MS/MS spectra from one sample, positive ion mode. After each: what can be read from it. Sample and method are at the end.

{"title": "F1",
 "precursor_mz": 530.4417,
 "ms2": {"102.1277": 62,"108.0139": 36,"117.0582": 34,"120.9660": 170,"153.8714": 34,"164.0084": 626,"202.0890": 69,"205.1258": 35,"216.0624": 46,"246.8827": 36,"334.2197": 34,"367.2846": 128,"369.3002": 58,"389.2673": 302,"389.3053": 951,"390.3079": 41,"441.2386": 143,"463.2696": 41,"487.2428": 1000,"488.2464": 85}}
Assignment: Best ion formula, uncertain: C30H60NO6+. This scan alone may not settle the call. Much of the strong signal is not assigned to this ion. The spectrum may be mixed. Elutes at 4.8 min. Collision energy 23.

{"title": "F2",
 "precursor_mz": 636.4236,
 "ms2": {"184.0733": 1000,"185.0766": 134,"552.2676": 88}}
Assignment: Best ion formula, uncertain: C32H63NO9P+. This scan alone may not settle the call. Confidence 0.72. Elutes at 4.8 min. Collision energy 23.
Annotated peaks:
- 184.0733 C5H15NO4P+

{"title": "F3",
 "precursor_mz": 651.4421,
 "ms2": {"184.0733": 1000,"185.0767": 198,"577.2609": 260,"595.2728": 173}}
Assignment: Composition C33H65NO9P+; not identified further. Class: Glycerophospholipids. What was isolated is the M+1 isotope of that ion. Confidence 0.98. The spectrum may be mixed. Elutes at 4.8 min. Collision energy 23.

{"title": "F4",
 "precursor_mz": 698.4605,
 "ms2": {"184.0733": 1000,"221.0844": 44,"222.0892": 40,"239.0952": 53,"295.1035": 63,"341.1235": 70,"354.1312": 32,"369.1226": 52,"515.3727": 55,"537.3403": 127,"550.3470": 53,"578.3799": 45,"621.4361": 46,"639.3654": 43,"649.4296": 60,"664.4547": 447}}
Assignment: Best ion formula, uncertain: C34H69NO11P+. This ion alone may not settle the call. Confidence 0.62. Elutes at 4.8 min. Collision energy 23.
Annotated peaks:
- 578.3799 C29H57NO8P+ (loss of C5H12O3)
- 515.3727 C32H51O5+ (loss of C2H18NO6P)
- 341.1235 C16H21O8+
- 184.0733 C5H15NO4P+

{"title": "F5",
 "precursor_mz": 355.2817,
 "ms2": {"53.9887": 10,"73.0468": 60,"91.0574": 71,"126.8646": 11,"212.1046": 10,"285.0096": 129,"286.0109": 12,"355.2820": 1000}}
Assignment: Reads as siloxane background ion. Confidence 0.95. Elutes at 4.8 min. Collision energy 23.

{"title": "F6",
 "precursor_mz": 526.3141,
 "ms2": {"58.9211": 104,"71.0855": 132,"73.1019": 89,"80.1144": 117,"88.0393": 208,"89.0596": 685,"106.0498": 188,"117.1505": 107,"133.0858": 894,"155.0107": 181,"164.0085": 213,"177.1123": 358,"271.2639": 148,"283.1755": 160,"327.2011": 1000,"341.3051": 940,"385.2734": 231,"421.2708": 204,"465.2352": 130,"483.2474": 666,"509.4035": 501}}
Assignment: Composition C24H49NO9P+; not identified further. Confidence 1.00. The spectrum may be mixed. Elutes at 4.8 min. Collision energy 23.
Annotated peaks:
- 421.2708 C21H42O6P+ (loss of C3H7NO3)
- 341.3051 C21H41O3+ (loss of C3H8NO6P)
- 271.2639 C17H35O2+
- 177.1123 C8H17O4+
- 155.0107 C3H8O5P+
- 133.0858 C6H13O3+
- 106.0498 C3H8NO3+
- 89.0596 C4H9O2+
- 88.0393 C3H6NO2+
- 73.1019 C5H13+
- 71.0855 C5H11+

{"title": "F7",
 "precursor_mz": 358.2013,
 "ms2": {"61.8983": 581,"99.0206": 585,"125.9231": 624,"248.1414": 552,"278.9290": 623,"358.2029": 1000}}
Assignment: Best ion formula, uncertain: C21H28NO4+. This scan alone may not settle the call. Elutes at 4.8 min. Collision energy 23.

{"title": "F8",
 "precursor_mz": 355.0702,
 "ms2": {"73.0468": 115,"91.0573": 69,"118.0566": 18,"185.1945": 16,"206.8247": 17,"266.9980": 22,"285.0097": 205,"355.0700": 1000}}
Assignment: Reads as siloxane background ion. Confidence 0.95. The spectrum may be mixed. Elutes at 4.8 min. Collision energy 23.

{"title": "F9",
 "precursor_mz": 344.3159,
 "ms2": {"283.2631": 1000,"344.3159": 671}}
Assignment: Best ion formula, uncertain: C20H42NO3+. Confidence 0.87. Elutes at 4.9 min. Collision energy 23.
Annotated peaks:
- 344.3159 C20H42NO3+ (precursor)
- 283.2631 C18H35O2+ (loss of C2H7NO)

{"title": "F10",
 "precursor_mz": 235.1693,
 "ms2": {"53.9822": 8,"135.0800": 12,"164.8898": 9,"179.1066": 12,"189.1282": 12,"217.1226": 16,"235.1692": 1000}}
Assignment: Best ion formula, uncertain: C15H23O2+. Confidence 0.79. Elutes at 4.9 min. Collision energy 23.
Chance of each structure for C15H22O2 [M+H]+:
- Petasol, C=C(C)C1CC2(C)C(=CC1=O)CCC(O)C2C (0.20)
- none of these (0.80)
Annotated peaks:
- 235.1692 C15H23O2+ (precursor)
- 189.1282 C13H17O+ (loss of C2H6O)
- 179.1066 C11H15O2+ (loss of C4H8)
- 135.0800 C9H11O+ (loss of C6H12O)

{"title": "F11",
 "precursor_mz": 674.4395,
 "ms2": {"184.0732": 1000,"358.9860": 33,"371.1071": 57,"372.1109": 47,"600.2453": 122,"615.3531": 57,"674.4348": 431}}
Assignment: A weak lead: PS 29:1, C35H66NO10P, [M+H-H2O]+. This scan alone may not settle the call. Confidence 0.65. The spectrum may be mixed. Elutes at 4.9 min. Collision energy 23.
Annotated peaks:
- 674.4348 C35H65NO9P+ (precursor)
- 184.0732 C5H15NO4P+

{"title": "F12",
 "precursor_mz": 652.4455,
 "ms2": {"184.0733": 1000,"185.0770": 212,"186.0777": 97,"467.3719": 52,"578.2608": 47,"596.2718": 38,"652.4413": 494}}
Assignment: Likely the lipid PS O-27:1 (C33H64NO9P, [M+H]+). What was isolated is the M+2 isotope of that ion. Confidence 0.79. The spectrum may be mixed. Elutes at 4.9 min. Collision energy 23.

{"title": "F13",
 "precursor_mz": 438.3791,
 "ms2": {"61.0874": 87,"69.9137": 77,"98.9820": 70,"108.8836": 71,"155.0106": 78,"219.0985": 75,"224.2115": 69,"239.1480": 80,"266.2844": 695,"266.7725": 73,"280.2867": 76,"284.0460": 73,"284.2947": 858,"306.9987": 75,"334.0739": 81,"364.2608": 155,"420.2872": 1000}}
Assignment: Best ion formula, uncertain: C23H52NO6+. The call may need more than this one scan. The spectrum may be mixed. Elutes at 4.9 min. Collision energy 23.

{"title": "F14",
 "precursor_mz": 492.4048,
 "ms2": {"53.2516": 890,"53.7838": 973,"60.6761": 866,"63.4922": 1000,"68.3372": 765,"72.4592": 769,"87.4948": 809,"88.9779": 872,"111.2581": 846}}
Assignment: Best ion formula, uncertain: C30H54NO4+. This scan alone may not settle the call. Much of the strong signal is not assigned to this ion. Elutes at 4.9 min. Collision energy 23.

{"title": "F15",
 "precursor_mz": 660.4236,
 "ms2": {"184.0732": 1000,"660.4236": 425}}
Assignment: A weak lead: PS O-28:3, C34H62NO9P, [M+H]+. Confidence 0.63. Elutes at 4.9 min. Collision energy 23.
Annotated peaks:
- 660.4236 C34H63NO9P+ (precursor)
- 184.0732 C5H15NO4P+

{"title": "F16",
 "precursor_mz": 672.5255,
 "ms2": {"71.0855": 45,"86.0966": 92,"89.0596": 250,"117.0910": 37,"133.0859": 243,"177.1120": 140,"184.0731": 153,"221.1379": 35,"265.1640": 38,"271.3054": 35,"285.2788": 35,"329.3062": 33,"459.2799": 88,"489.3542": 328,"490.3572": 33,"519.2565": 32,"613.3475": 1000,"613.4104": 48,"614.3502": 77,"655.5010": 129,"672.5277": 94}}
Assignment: Ion C34H74NO11+, likely [M+NH4]+ of C34H70O11; structure open. Elutes at 4.9 min. Collision energy 23.

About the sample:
Organism or sample type: Homo sapiens
MS platform: Thermo Orbitrap Exploris 240
Material: cultured fibroblast cells
Time: 72 hours post infection
Treatment: mock infection
Strain: HFF-hTERT fibroblasts
This injection: sample source: Primary human fibroblast cells (HFF); infection status: Uninfected
Project: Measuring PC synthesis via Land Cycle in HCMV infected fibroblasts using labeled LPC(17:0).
